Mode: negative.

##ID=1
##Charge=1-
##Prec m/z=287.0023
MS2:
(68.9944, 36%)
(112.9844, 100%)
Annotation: [M+CF3COO]- of C6H6O6; best candidate, uncertain: Dehydroascorbic acid, O=C1OC(C(O)CO)C(=O)C1=O. Another ion of the same compound would help confirm this. Estimated probability 0.66. Elutes at 1.3 min. Energy setting: 30.
Peak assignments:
  68.9944 = CF3-
  112.9844 = C2F3O2- (C6H6O6 lost)

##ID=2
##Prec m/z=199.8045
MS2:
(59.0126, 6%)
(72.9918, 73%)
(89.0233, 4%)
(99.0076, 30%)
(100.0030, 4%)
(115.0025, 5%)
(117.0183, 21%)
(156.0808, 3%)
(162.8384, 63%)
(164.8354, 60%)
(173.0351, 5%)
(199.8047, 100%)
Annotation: Reads as inorganic or metal-containing ion. This scan alone may not settle the call. Estimated probability 0.78. The spectrum may be mixed. Elutes at 1.2 min. Energy setting: 30.

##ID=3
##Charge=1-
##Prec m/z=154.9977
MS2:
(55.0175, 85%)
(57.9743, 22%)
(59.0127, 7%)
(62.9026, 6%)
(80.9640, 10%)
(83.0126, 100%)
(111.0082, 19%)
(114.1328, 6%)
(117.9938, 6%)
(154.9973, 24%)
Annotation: Ion C6H3O5-, likely [M-H]- of C6H4O5; structure open. Estimated probability 0.81. Elutes at 1.2 min. Energy setting: 30.
Peak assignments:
  55.0175 = C3H3O- (C3O4 lost)
  83.0126 = C4H3O2- (C2O3 lost)
  111.0082 = C5H3O3- (CO2 lost)
  154.9973 = precursor

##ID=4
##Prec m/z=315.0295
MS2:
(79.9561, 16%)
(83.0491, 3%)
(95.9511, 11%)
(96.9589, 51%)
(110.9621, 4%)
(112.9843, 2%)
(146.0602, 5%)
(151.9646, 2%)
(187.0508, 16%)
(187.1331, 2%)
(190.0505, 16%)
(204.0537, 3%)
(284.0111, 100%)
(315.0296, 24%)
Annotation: Best ion formula, uncertain: C11H11N2O7S-. Estimated probability 0.66. Elutes at 1.3 min. Energy setting: 30.
Peak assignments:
  96.9589 = HO4S-
  146.0602 = C9H8NO- (C2H3NO6S lost)
  187.0508 = C10H7N2O2- (CH4O5S lost)
  190.0505 = C10H8NO3- (CH3NO4S lost)
  315.0296 = precursor

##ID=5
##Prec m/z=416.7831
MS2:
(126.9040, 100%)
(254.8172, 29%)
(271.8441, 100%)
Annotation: Reads as inorganic or metal-containing ion. Estimated probability 0.80. Elutes at 1.2 min. Energy setting: 30.

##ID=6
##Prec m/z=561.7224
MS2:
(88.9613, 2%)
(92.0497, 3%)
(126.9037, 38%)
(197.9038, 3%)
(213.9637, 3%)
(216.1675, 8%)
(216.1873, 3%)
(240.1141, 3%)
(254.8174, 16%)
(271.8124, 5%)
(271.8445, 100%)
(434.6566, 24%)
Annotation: Reads as inorganic or metal-containing ion. Estimated probability 0.80. Elutes at 1.2 min. Energy setting: 30.

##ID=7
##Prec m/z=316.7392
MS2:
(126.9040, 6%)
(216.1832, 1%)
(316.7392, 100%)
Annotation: Reads as inorganic or metal-containing ion. This scan alone may not settle the call. Estimated probability 0.78. Elutes at 1.2 min. Energy setting: 30.

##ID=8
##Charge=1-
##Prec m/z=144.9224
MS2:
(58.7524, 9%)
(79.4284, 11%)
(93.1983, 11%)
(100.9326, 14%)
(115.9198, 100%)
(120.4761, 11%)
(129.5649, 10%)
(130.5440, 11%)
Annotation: Reads as inorganic or metal-containing ion. Estimated probability 0.80. Elutes at 1.2 min. Energy setting: 30.

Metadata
Species: Arabidopsis thaliana
Mass spectrometer: Thermo Q Exactive HF hybrid Orbitrap
Sample: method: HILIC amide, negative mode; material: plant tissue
Title: Arabidopsis Nit1 knockout metabolomics
Accession: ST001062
